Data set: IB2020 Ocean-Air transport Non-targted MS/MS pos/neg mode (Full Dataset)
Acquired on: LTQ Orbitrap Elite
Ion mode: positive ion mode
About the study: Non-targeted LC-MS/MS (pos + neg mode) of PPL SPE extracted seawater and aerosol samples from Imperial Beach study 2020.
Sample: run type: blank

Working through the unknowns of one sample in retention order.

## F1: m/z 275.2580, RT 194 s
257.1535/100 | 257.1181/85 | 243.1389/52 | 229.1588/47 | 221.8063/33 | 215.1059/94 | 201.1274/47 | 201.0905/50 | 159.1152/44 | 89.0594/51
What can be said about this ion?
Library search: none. No formula scored well. Fragments with one fitting formula: 89.0594 C4H9O2+.

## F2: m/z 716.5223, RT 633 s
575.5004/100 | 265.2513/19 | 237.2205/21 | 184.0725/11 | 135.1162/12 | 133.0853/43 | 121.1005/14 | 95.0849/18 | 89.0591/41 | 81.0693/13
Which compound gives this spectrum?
The ion is C39H75NO8P+. Likely class: Glycerophospholipids. This scan alone may not settle the call. Estimated probability 0.98.
Annotated peaks: 81.0693 C6H9+; 95.0849 C7H11+; 121.1005 C9H13+; 135.1162 C10H15+; 184.0725 C5H15NO4P+; 237.2205 C16H29O+; 265.2513 C18H33O+; 575.5004 C37H67O4+

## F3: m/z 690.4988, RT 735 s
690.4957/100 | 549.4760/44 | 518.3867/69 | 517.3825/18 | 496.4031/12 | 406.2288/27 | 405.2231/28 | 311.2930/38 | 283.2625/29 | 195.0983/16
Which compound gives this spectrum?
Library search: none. No formula scored well. Precursor loses C2H8NO4P to 549.4760.

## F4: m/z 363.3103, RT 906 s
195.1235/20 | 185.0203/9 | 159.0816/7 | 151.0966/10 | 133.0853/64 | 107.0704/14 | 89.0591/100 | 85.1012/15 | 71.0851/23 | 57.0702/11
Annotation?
Likely 3,6,9,12-Tetraoxatetracosan-1-ol, CCCCCCCCCCCCOCCOCCOCCOCCO or a close isomer (C20H42O5, [M+H]+). Likely class: Organooxygen compounds. Estimated probability 0.88.
Possible structures for C20H42O5 [M+H]+ (probability): 3,6,9,12-Tetraoxatetracosan-1-ol, CCCCCCCCCCCCOCCOCCOCCOCCO, p=31%; 2-[2-[2-[2-(3-methylundecoxy)ethoxy]ethoxy]ethoxy]ethanol, CCCCCCCCC(C)CCOCCOCCOCCOCCO, p=4%; not listed, p=65%
Annotated peaks: 57.0702 C4H9+; 71.0851 C5H11+; 85.1012 C6H13+; 107.0704 C4H11O3+; 151.0966 C6H15O4+

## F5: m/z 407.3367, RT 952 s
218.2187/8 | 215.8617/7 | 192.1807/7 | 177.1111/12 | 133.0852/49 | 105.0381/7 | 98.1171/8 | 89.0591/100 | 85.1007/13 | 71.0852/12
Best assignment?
Tentatively Laureth-5, CCCCCCCCCCCCOCCOCCOCCOCCOCCO or a related isomer (C22H46O6, [M+H]+). Likely class: Organooxygen compounds. This scan alone may not settle the call. Estimated probability 0.68.
Possible structures for C22H46O6 [M+H]+ (probability): Laureth-5, CCCCCCCCCCCCOCCOCCOCCOCCOCCO, p=68%; CCCCCCCCC(C)CCOCCOCCOCCOCCOCCO, p=4%; CCCCCCC(C)CCCCOCCOCCOCCOCCOCCO, p=3%; not listed, p=25%
Annotated peaks: 71.0852 C5H11+; 85.1007 C6H13+
